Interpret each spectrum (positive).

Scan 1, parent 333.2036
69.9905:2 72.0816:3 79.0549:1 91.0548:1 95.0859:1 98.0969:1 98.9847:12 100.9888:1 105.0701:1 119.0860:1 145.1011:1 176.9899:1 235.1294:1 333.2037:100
Tentative composition C18H30NaO4+. Energy setting: 27.5.
Peaks: 79.0549: C6H7+; 91.0548: C7H7+; 95.0859: C7H11+; 105.0701: C8H9+; 119.0860: C9H11+; 145.1011: C11H13+ loss of C7H17NaO4; 333.2037: precursor

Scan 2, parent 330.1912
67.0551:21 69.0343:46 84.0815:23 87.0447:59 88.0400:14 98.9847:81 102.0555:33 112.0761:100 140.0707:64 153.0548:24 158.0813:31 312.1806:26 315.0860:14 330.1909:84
Tentatively COC1COC(=O)C(C)NC(=O)C(C)COC(=O)CCCC1C (C16H27NO6, [M+H]+). Energy setting: 27.5.
Peaks: 67.0551: C5H7+; 69.0343: C4H5O+; 84.0815: C5H10N+; 87.0447: C4H7O2+; 88.0400: C3H6NO2+; 102.0555: C4H8NO2+; 112.0761: C6H10NO+; 140.0707: C7H10NO2+ loss of C9H18O4; 153.0548: C8H9O3+ loss of C8H19NO3; 158.0813: C7H12NO3+ loss of C9H16O3; 312.1806: C16H26NO5+ loss of H2O; 330.1909: precursor
Structure candidates for C16H27NO6 [M+H]+, most likely first: COC1COC(=O)C(C)NC(=O)C(C)COC(=O)CCCC1C (0.65); C=CCCCCCCCC(=O)N(C(=O)CO)C(C(=O)O)C(C)O (in silico) (0.03); something else (0.32)

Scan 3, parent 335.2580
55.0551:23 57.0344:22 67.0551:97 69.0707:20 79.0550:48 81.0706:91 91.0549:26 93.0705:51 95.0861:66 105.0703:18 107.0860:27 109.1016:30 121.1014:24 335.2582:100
Tentatively the lipid MG 18:3 (C21H36O4, [M+H-H2O]+). Energy setting: 27.5.
Peaks: 55.0551: C4H7+; 57.0344: C3H5O+; 67.0551: C5H7+; 69.0707: C5H9+; 79.0550: C6H7+; 81.0706: C6H9+; 91.0549: C7H7+; 93.0705: C7H9+; 95.0861: C7H11+; 105.0703: C8H9+; 107.0860: C8H11+; 109.1016: C8H13+; 121.1014: C9H13+; 335.2582: precursor

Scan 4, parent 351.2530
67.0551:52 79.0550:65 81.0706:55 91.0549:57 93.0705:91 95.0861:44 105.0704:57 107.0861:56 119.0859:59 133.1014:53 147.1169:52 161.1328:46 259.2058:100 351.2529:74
Likely formula C21H34O4 ([M+H]+, ion C21H35O4+). Energy setting: 27.5.
Peaks: 67.0551: C5H7+; 79.0550: C6H7+; 81.0706: C6H9+; 91.0549: C7H7+; 93.0705: C7H9+; 95.0861: C7H11+; 105.0704: C8H9+; 107.0861: C8H11+; 119.0859: C9H11+; 133.1014: C10H13+; 147.1169: C11H15+; 161.1328: C12H17+ loss of C9H18O4; 259.2058: C18H27O+ loss of C3H8O3; 351.2529: precursor

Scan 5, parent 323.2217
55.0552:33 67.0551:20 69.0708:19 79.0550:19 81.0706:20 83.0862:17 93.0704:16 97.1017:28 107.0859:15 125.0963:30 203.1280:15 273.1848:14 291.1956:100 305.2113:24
Tentatively the lipid FA 18:4;O2 methyl ester (C19H30O4, [M+H]+). Energy setting: 27.5.
Peaks: 55.0552: C4H7+; 67.0551: C5H7+; 69.0708: C5H9+; 79.0550: C6H7+; 81.0706: C6H9+; 83.0862: C6H11+; 93.0704: C7H9+; 97.1017: C7H13+; 107.0859: C8H11+; 125.0963: C8H13O+ loss of C11H18O3; 203.1280: C10H19O4+ loss of C9H12; 273.1848: C18H25O2+ loss of CH6O2; 291.1956: C18H27O3+ loss of CH4O; 305.2113: C19H29O3+ loss of H2O

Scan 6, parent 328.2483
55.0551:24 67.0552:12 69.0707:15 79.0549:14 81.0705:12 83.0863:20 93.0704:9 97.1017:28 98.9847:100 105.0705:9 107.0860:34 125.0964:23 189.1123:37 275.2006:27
Composition C18H34NO4+; not identified further. Energy setting: 27.5.
Peaks: 55.0551: C4H7+; 67.0552: C5H7+; 69.0707: C5H9+; 79.0549: C6H7+; 81.0705: C6H9+; 83.0863: C6H11+; 93.0704: C7H9+; 97.1017: C7H13+; 105.0705: C8H9+; 107.0860: C8H11+; 125.0964: C8H13O+; 189.1123: C9H17O4+ loss of C9H17N; 275.2006: C18H27O2+ loss of 2 H2O + NH3

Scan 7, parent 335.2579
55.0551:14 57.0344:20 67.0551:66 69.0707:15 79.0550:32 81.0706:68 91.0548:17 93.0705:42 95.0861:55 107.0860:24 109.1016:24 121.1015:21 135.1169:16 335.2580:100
Tentatively the lipid MG 18:3 (C21H36O4, [M+H-H2O]+). Energy setting: 27.5.
Peaks: 55.0551: C4H7+; 57.0344: C3H5O+; 67.0551: C5H7+; 69.0707: C5H9+; 79.0550: C6H7+; 81.0706: C6H9+; 91.0548: C7H7+; 93.0705: C7H9+; 95.0861: C7H11+; 107.0860: C8H11+; 109.1016: C8H13+; 121.1015: C9H13+; 135.1169: C10H15+; 335.2580: precursor

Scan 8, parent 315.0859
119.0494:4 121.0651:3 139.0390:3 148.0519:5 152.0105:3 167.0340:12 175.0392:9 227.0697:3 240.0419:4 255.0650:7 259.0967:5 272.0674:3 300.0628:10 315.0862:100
Precursor loses C2H4O2 to 255.0650. Small ions: 139.0390 C7H7O3+, 121.0651 C8H9O+. Formula: undetermined. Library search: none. Energy setting: 27.5.

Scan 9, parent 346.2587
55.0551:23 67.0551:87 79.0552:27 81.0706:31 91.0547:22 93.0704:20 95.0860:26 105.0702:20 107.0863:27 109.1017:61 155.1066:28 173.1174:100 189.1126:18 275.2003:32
Likely formula C18H32O5 ([M+NH4]+, ion C18H36NO5+). Class: Fatty Acyls. Energy setting: 27.5.
Peaks: 55.0551: C4H7+; 67.0551: C5H7+; 79.0552: C6H7+; 81.0706: C6H9+; 91.0547: C7H7+; 93.0704: C7H9+; 95.0860: C7H11+; 105.0702: C8H9+; 107.0863: C8H11+; 109.1017: C8H13+; 155.1066: C9H15O2+ loss of C9H21NO3; 173.1174: C9H17O3+ loss of C9H19NO2; 189.1126: C9H17O4+ loss of C9H19NO

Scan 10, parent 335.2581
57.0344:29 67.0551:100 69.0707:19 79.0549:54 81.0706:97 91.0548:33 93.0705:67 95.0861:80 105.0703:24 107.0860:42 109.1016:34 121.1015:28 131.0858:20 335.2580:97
Tentatively the lipid MG 18:3 (C21H36O4, [M+H-H2O]+). Energy setting: 27.5.
Peaks: 57.0344: C3H5O+; 67.0551: C5H7+; 69.0707: C5H9+; 79.0549: C6H7+; 81.0706: C6H9+; 91.0548: C7H7+; 93.0705: C7H9+; 95.0861: C7H11+; 105.0703: C8H9+; 107.0860: C8H11+; 109.1016: C8H13+; 121.1015: C9H13+; 131.0858: C10H11+; 335.2580: precursor

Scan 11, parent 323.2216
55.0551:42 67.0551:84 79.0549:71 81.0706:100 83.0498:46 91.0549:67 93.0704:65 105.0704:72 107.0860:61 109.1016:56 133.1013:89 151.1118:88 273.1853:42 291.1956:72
Tentatively the lipid FA 18:4;O2 methyl ester (C19H30O4, [M+H]+). Energy setting: 27.5.
Peaks: 55.0551: C4H7+; 67.0551: C5H7+; 79.0549: C6H7+; 81.0706: C6H9+; 83.0498: C5H7O+; 91.0549: C7H7+; 93.0704: C7H9+; 105.0704: C8H9+; 107.0860: C8H11+; 109.1016: C8H13+; 133.1013: C10H13+ loss of C9H18O4; 151.1118: C10H15O+ loss of C9H16O3; 273.1853: C18H25O2+ loss of CH6O2; 291.1956: C18H27O3+ loss of CH4O

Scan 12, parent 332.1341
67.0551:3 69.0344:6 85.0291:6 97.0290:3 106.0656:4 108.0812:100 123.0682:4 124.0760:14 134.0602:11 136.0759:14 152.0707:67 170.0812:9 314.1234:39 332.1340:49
Tentatively Pyridoxine + O-Hex, Cc1ncc(COC2OC(CO)C(O)C(O)C2O)c(CO)c1O or a related isomer (C14H21NO8, [M+H]+). Class: Pyridines and derivatives. Energy setting: 27.5.
Peaks: 69.0344: C4H5O+; 85.0291: C4H5O2+; 106.0656: C7H8N+; 108.0812: C7H10N+; 124.0760: C7H10NO+; 134.0602: C8H8NO+ loss of C6H14O7; 136.0759: C8H10NO+ loss of C6H12O7; 152.0707: C8H10NO2+ loss of C6H12O6; 170.0812: C8H12NO3+ loss of C6H10O5; 314.1234: C14H20NO7+ loss of H2O; 332.1340: precursor
Structure candidates for C14H21NO8 [M+H]+, most likely first: Pyridoxine + O-Hex, Cc1ncc(COC2OC(CO)C(O)C(O)C2O)c(CO)c1O (0.24); Cc1ncc(COCC2OC(O)C(O)C(O)C2O)c(CO)c1O (0.06); Cc1ncc(COC2(CO)OC(CO)C(O)C2O)c(CO)c1O (0.04); something else (0.66)

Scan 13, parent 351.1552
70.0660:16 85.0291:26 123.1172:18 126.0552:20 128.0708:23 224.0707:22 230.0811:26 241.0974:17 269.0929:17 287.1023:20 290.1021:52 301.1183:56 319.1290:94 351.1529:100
Precursor loses CH4O to 319.1290. Small ions: 128.0708 C6H10NO2+, 126.0552 C6H8NO2+, 123.1172 C9H15+, 85.0291 C4H5O2+. Formula: undetermined. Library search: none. Energy setting: 27.5.

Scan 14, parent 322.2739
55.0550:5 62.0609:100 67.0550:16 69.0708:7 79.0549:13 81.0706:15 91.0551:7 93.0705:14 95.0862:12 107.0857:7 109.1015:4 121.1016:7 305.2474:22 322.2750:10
Tentatively the lipid NAE 18:3 (C20H35NO2, [M+H]+). Energy setting: 27.5.
Peaks: 55.0550: C4H7+; 62.0609: C2H8NO+; 67.0550: C5H7+; 69.0708: C5H9+; 79.0549: C6H7+; 81.0706: C6H9+; 91.0551: C7H7+; 93.0705: C7H9+; 95.0862: C7H11+; 107.0857: C8H11+; 109.1015: C8H13+; 121.1016: C9H13+; 305.2474: C20H33O2+ loss of NH3; 322.2750: precursor

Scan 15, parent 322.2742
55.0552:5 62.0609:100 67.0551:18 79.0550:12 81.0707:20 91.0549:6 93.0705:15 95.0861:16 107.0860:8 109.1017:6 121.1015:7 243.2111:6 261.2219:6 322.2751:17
Tentatively the lipid NAE 18:3 (C20H35NO2, [M+H]+). Energy setting: 27.5.
Peaks: 55.0552: C4H7+; 62.0609: C2H8NO+; 67.0551: C5H7+; 79.0550: C6H7+; 81.0707: C6H9+; 91.0549: C7H7+; 93.0705: C7H9+; 95.0861: C7H11+; 107.0860: C8H11+; 109.1017: C8H13+; 121.1015: C9H13+; 243.2111: C18H27+ loss of C2H9NO2; 261.2219: C18H29O+ loss of C2H7NO; 322.2751: precursor

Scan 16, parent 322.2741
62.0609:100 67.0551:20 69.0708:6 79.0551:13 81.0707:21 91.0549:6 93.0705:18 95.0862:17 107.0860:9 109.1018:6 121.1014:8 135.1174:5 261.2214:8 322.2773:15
Tentatively the lipid NAE 18:3 (C20H35NO2, [M+H]+). Energy setting: 27.5.
Peaks: 62.0609: C2H8NO+; 67.0551: C5H7+; 69.0708: C5H9+; 79.0551: C6H7+; 81.0707: C6H9+; 91.0549: C7H7+; 93.0705: C7H9+; 95.0862: C7H11+; 107.0860: C8H11+; 109.1018: C8H13+; 121.1014: C9H13+; 135.1174: C10H15+ loss of C10H21NO2; 261.2214: C18H29O+ loss of C2H7NO; 322.2773: precursor

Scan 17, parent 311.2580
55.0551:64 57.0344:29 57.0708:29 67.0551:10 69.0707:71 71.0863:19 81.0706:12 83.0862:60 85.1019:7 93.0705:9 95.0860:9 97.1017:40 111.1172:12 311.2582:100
Tentatively the lipid MG 16:1 (C19H36O4, [M+H-H2O]+). Energy setting: 27.5.
Peaks: 55.0551: C4H7+; 57.0344: C3H5O+; 57.0708: C4H9+; 67.0551: C5H7+; 69.0707: C5H9+; 71.0863: C5H11+; 81.0706: C6H9+; 83.0862: C6H11+; 85.1019: C6H13+; 93.0705: C7H9+; 95.0860: C7H11+; 97.1017: C7H13+; 111.1172: C8H15+; 311.2582: precursor

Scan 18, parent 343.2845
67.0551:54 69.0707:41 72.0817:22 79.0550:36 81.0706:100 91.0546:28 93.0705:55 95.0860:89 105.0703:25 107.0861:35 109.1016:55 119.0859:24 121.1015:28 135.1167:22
Small ions: 121.1015 C9H13+, 119.0859 C9H11+, 109.1016 C8H13+, 107.0861 C8H11+, 105.0703 C8H9+, 95.0860 C7H11+, 93.0705 C7H9+, 91.0546 C7H7+. Formula: undetermined. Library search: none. Energy setting: 27.5.

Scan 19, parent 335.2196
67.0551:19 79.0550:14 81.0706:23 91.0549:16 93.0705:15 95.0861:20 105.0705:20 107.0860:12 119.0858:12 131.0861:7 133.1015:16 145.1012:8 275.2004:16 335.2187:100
Likely formula C18H32O4 ([M+Na]+, ion C18H32NaO4+). Energy setting: 27.5.
Peaks: 67.0551: C5H7+; 79.0550: C6H7+; 81.0706: C6H9+; 91.0549: C7H7+; 93.0705: C7H9+; 95.0861: C7H11+; 105.0705: C8H9+; 107.0860: C8H11+; 119.0858: C9H11+; 131.0861: C10H11+; 133.1015: C10H13+; 145.1012: C11H13+ loss of C7H19NaO4; 275.2004: C18H27O2+ loss of H5NaO2; 335.2187: precursor

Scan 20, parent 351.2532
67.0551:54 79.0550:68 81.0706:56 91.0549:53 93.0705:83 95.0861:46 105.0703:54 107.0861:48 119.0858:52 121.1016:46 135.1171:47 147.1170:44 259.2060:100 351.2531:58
Likely formula C21H34O4 ([M+H]+, ion C21H35O4+). Energy setting: 27.5.
Peaks: 67.0551: C5H7+; 79.0550: C6H7+; 81.0706: C6H9+; 91.0549: C7H7+; 93.0705: C7H9+; 95.0861: C7H11+; 105.0703: C8H9+; 107.0861: C8H11+; 119.0858: C9H11+; 121.1016: C9H13+; 135.1171: C10H15+; 147.1170: C11H15+; 259.2060: C18H27O+ loss of C3H8O3; 351.2531: precursor

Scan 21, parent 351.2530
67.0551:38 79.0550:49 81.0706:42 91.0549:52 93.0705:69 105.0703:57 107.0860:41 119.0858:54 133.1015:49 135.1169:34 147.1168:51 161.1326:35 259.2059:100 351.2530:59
Tentatively the lipid MG 18:4 (C21H34O4, [M+H]+). Energy setting: 27.5.
Peaks: 67.0551: C5H7+; 79.0550: C6H7+; 81.0706: C6H9+; 91.0549: C7H7+; 93.0705: C7H9+; 105.0703: C8H9+; 107.0860: C8H11+; 119.0858: C9H11+; 133.1015: C10H13+; 135.1169: C10H15+; 147.1168: C11H15+; 161.1326: C12H17+ loss of C9H18O4; 259.2059: C18H27O+ loss of C3H8O3; 351.2530: precursor

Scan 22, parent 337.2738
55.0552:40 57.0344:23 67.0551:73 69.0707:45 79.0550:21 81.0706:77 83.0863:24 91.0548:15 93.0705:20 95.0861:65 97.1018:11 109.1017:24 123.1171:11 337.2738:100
Likely the lipid MG 18:2 (C21H38O4, [M+H-H2O]+). Energy setting: 27.5.
Peaks: 55.0552: C4H7+; 57.0344: C3H5O+; 67.0551: C5H7+; 69.0707: C5H9+; 79.0550: C6H7+; 81.0706: C6H9+; 83.0863: C6H11+; 91.0548: C7H7+; 93.0705: C7H9+; 95.0861: C7H11+; 97.1018: C7H13+; 109.1017: C8H13+; 123.1171: C9H15+; 337.2738: precursor

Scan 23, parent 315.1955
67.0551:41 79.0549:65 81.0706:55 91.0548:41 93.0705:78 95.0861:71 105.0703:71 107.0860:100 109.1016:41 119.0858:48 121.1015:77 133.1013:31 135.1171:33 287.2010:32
Tentative composition C20H27O3+. This spectrum alone may not be enough to confirm it. Energy setting: 27.5.
Peaks: 67.0551: C5H7+; 79.0549: C6H7+; 81.0706: C6H9+; 91.0548: C7H7+; 93.0705: C7H9+; 95.0861: C7H11+; 105.0703: C8H9+; 107.0860: C8H11+; 109.1016: C8H13+; 119.0858: C9H11+ loss of C11H16O3; 121.1015: C9H13+ loss of C11H14O3; 133.1013: C10H13+ loss of C10H14O3; 135.1171: C10H15+ loss of C10H12O3; 287.2010: C19H27O2+ loss of CO

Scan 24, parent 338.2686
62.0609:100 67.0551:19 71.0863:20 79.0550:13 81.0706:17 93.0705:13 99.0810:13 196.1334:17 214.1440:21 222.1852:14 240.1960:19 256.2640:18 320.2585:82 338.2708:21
Tentatively the lipid NAE 18:3;O (C20H35NO3, [M+H]+). Energy setting: 27.5.
Peaks: 62.0609: C2H8NO+; 67.0551: C5H7+; 71.0863: C5H11+; 79.0550: C6H7+; 81.0706: C6H9+; 93.0705: C7H9+; 99.0810: C6H11O+; 196.1334: C11H18NO2+ loss of C9H18O; 214.1440: C11H20NO3+ loss of C9H16; 222.1852: C14H24NO+ loss of C6H12O2; 240.1960: C14H26NO2+ loss of C6H10O; 256.2640: C16H34NO+ loss of C4H2O2; 320.2585: C20H34NO2+ loss of H2O; 338.2708: precursor

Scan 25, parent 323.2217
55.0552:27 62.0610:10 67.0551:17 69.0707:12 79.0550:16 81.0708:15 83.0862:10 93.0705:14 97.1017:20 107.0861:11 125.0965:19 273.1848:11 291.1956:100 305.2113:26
Tentatively the lipid FA 18:4;O2 methyl ester (C19H30O4, [M+H]+). Energy setting: 27.5.
Peaks: 55.0552: C4H7+; 67.0551: C5H7+; 69.0707: C5H9+; 79.0550: C6H7+; 81.0708: C6H9+; 83.0862: C6H11+; 93.0705: C7H9+; 97.1017: C7H13+; 107.0861: C8H11+; 125.0965: C8H13O+ loss of C11H18O3; 273.1848: C18H25O2+ loss of CH6O2; 291.1956: C18H27O3+ loss of CH4O; 305.2113: C19H29O3+ loss of H2O

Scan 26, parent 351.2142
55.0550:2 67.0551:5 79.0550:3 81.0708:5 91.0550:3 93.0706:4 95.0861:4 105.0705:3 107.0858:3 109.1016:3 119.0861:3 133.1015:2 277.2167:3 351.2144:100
Small ions: 133.1015 C10H13+, 119.0861 C9H11+, 109.1016 C8H13+, 107.0858 C8H11+, 105.0705 C8H9+, 95.0861 C7H11+, 93.0706 C7H9+. Formula: undetermined. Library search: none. Energy setting: 27.5.

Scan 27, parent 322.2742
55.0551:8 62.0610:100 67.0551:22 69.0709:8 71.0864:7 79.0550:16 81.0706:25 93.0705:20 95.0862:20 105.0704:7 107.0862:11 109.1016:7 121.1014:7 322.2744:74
Tentatively the lipid NAE 18:3 (C20H35NO2, [M+H]+). Energy setting: 27.5.
Peaks: 55.0551: C4H7+; 62.0610: C2H8NO+; 67.0551: C5H7+; 69.0709: C5H9+; 71.0864: C5H11+; 79.0550: C6H7+; 81.0706: C6H9+; 93.0705: C7H9+; 95.0862: C7H11+; 105.0704: C8H9+; 107.0862: C8H11+; 109.1016: C8H13+; 121.1014: C9H13+; 322.2744: precursor

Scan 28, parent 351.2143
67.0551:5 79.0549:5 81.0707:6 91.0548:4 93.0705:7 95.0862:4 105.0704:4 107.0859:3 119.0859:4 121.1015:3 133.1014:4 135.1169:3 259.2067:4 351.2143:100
Tentative composition C18H32NaO5+. This spectrum alone may not be enough to confirm it. Energy setting: 27.5.
Peaks: 67.0551: C5H7+; 79.0549: C6H7+; 81.0707: C6H9+; 91.0548: C7H7+; 93.0705: C7H9+; 95.0862: C7H11+; 105.0704: C8H9+; 107.0859: C8H11+; 119.0859: C9H11+; 121.1015: C9H13+; 133.1014: C10H13+; 135.1169: C10H15+; 259.2067: C18H27O+ loss of H5NaO4; 351.2143: precursor

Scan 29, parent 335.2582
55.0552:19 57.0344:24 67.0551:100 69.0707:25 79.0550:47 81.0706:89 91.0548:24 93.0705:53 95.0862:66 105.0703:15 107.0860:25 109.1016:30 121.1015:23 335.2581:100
Tentatively the lipid MG 18:3 (C21H36O4, [M+H-H2O]+). Energy setting: 27.5.
Peaks: 55.0552: C4H7+; 57.0344: C3H5O+; 67.0551: C5H7+; 69.0707: C5H9+; 79.0550: C6H7+; 81.0706: C6H9+; 91.0548: C7H7+; 93.0705: C7H9+; 95.0862: C7H11+; 105.0703: C8H9+; 107.0860: C8H11+; 109.1016: C8H13+; 121.1015: C9H13+; 335.2581: precursor

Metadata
Source given for the study: Pterocarpus macrocarpus
Instrument: Q Exactive
Project: Reference metabolome of Pterocarpus macrocarpus, several tissues, redundant spectra removed
